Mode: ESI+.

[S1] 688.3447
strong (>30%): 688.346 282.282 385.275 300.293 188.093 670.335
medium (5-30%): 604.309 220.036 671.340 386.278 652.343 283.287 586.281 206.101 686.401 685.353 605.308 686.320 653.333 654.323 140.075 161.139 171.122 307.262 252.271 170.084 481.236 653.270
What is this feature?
Mass differences fit H2O to 670.335. Candidate ion formulas, none certain: C39H47FN3O7+ 0.72; C35H50N3O11+ 0.14; C42H46N3O6+ 0.14. The first would be C39H46FN3O7 as [M+H]+. If C39H47FN3O7+: assigned ions: 670.335 C39H45FN3O6+, 654.323 C38H44N3O7+, 282.282 C18H36NO+, 252.271 C17H34N+, 206.101 C8H16NO5+, 188.093 C8H14NO4+. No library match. Elutes at 7.1 min.

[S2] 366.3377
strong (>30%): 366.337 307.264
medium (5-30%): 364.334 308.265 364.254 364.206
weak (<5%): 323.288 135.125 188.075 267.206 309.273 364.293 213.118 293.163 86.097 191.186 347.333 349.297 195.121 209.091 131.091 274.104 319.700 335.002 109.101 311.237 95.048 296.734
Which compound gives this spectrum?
Tentative composition C23H44NO2+. This scan alone may not settle the call. Estimated probability 0.70. Elutes at 8.1 min.
Annotated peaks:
- m/z 86.097 C5H12N+
- m/z 95.048 C6H7O+
- m/z 109.101 C8H13+
- m/z 307.264 C20H35O2+ loss of C3H9N
- m/z 366.337 C23H44NO2+ (precursor)

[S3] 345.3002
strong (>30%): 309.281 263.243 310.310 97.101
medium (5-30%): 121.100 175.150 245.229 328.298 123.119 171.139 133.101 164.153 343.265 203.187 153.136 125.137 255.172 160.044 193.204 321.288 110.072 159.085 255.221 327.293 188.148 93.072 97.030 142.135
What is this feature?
Tentative composition C20H41O4+. Elutes at 8.1 min.

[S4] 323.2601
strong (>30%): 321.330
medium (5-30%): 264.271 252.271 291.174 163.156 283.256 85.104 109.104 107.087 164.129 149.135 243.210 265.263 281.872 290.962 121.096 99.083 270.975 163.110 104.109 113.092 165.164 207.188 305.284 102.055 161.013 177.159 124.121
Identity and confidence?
Tentative composition C20H35O3+. This scan alone may not settle the call. Some main peaks are unassigned, so the spectrum may be mixed. Elutes at 8.4 min.

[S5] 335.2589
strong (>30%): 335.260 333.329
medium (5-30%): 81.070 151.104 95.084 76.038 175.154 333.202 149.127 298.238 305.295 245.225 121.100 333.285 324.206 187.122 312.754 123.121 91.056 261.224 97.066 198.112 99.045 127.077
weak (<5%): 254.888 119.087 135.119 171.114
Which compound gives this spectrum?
Tentative composition C21H35O3+. Elutes at 8.6 min.

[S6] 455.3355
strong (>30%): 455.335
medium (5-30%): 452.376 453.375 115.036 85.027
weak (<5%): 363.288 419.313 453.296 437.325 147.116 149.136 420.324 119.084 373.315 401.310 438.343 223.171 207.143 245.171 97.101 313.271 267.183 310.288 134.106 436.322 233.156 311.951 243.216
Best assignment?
Mass differences fit H2O to 437.325, 2 H2O to 419.313. Low-mass fragments fit 97.101 C7H13+. Formula: undetermined. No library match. Elutes at 8.6 min.

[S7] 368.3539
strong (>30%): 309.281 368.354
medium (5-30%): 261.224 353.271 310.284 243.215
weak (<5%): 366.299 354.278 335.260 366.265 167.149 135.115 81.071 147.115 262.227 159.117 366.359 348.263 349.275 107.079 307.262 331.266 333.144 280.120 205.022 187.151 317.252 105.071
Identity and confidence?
Tentative composition C23H46NO2+. Estimated probability 0.59. Elutes at 8.7 min.
Annotated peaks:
- m/z 309.281 C20H37O2+ loss of C3H9N
- m/z 368.354 C23H46NO2+ (precursor)

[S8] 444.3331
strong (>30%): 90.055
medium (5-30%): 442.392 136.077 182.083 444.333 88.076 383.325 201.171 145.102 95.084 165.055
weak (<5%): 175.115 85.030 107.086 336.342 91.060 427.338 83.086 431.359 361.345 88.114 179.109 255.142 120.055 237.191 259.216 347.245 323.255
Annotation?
Low-mass fragments fit 90.055 C3H8NO2+, 88.076 C4H10NO+. Formula: undetermined. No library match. Elutes at 9.3 min.

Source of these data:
Sample origin: Mus musculus
Instrument: maXis
Study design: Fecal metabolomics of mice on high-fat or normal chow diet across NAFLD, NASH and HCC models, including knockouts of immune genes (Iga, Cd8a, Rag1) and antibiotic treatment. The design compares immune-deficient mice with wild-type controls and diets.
Health: NASH, HCC, CD8KO
Antibiotics: none
Genotype: Cd8a knockout
Method: reverse phase C18, ESI positive, maXis Impact HD
Extract: ethanol-water (9:1)
Treatment: high-fat diet
Material: feces
Time: 11 months
Strain: C57Bl/6
Data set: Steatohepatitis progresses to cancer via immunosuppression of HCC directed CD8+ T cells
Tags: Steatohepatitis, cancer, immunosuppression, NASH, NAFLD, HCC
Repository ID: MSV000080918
